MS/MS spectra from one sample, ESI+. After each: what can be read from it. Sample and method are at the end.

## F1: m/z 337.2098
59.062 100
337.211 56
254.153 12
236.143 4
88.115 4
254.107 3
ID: Best ion formula, uncertain: C18H29N2O4+. Some main peaks are unassigned, so the spectrum may be mixed. RT = 11.2 min

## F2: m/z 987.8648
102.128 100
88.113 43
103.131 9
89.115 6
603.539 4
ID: Small ions: 102.128 C6H16N+, 88.113 C5H14N+. RT = 10.7 min

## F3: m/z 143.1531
143.154 100 C8H19N2+ (precursor)
101.108 11 C5H13N2+
59.063 10
84.082 6 C5H10N+
102.092 4
60.052 1
60.083 1
60.044 1
125.099 1
ID: C8H19N2+; most likely C8H18N2 as [M+H]+. No structure assigned. Likely class: Organonitrogen compounds. RT = 11.2 min.
Possible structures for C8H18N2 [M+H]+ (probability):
- 0.06 N,N'-di(propan-2-yl)ethene-1,2-diamine, CC(C)NC=CNC(C)C
- 0.06 N,N'-di(propan-2-yl)ethanimidamide, CC(=NC(C)C)NC(C)C
- 0.88 something else

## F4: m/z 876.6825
577.518 100
603.534 70
579.458 20
859.778 16
605.548 16
575.505 14 C37H67O4+
265.253 6 C18H33O+
579.098 6
549.489 6 C35H65O4+
874.006 4
ID: Best ion formula, uncertain: C50H96NNaO7P+. This spectrum alone may not be enough to confirm it. RT = 10.6 min

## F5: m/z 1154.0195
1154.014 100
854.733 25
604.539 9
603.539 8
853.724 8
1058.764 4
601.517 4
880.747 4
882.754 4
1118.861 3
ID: Likely the lipid PE 64:2 (C69H134NO8P, [M+NH4]+). RT = 11.1 min

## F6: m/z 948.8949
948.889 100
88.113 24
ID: Best ion formula, uncertain: C60H118NO6+. RT = 10.8 min

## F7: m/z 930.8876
631.566 100 C41H75O4+
603.536 69 C39H71O4+
606.556 42
607.560 41
913.820 30
630.558 30 C41H74O4+•
605.547 28 C39H73O4+
629.548 22
604.542 14
628.540 12
ID: Best ion formula, uncertain: C60H116NO5+. Another ion of the same compound would help confirm this. RT = 10.8 min

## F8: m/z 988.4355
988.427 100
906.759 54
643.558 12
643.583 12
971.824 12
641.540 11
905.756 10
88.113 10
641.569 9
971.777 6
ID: Small ions: 88.113 C5H14N+. RT = 10.5 min

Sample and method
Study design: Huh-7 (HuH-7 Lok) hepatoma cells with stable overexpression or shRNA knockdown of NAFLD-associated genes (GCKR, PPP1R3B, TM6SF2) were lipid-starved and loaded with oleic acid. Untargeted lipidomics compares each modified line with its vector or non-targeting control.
Run type: pooled QC
Method: positive mode QTOF lipidomics
Study: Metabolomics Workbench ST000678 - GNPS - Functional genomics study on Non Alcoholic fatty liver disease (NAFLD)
